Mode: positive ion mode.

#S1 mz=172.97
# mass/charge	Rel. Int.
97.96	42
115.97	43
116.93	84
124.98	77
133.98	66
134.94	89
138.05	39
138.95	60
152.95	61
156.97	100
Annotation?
Likely inorganic or metal-containing ion. Estimated probability 0.65. Retention 79 s.

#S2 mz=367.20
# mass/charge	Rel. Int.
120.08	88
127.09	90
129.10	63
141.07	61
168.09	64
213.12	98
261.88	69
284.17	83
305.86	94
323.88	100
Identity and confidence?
Tentative composition C17H27N4O5+. The call may need more than this one scan. Retention 84 s.

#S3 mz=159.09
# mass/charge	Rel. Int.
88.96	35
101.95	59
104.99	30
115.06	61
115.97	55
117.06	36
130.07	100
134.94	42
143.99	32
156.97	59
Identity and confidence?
Tentative composition C10H11N2+. Retention 86 s.

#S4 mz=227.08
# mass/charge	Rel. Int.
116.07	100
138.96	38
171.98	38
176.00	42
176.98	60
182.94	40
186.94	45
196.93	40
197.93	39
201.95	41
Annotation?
Tentative composition C11H12N2NaO2+. This ion alone may not settle the call. Retention 87 s.

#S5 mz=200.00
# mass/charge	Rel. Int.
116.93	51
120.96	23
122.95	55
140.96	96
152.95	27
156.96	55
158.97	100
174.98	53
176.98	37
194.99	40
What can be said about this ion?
Likely inorganic or metal-containing ion. Estimated probability 0.80. Retention 92 s.

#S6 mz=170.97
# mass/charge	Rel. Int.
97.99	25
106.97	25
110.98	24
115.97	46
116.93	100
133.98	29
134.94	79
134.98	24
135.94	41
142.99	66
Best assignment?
Likely inorganic or metal-containing ion. Estimated probability 0.65. Retention 92 s.

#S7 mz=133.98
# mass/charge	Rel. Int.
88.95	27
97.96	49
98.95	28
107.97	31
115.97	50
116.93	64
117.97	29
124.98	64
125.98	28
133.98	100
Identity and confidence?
Likely inorganic or metal-containing ion. Estimated probability 0.80. Retention 94 s.

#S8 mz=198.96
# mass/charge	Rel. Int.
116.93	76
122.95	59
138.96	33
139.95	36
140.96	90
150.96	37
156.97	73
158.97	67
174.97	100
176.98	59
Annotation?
Likely inorganic or metal-containing ion. Estimated probability 0.65. Retention 95 s.

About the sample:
Source: Homo sapiens
MS platform: maXis
Preparation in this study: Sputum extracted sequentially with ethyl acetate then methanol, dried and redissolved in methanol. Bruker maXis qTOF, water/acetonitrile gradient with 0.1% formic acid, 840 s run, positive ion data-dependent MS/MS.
Material: sputum
Method: Bruker maXis qTOF, positive mode, LC-MS/MS
Extract: ethyl acetate then methanol
Clinical group: cystic fibrosis
Title: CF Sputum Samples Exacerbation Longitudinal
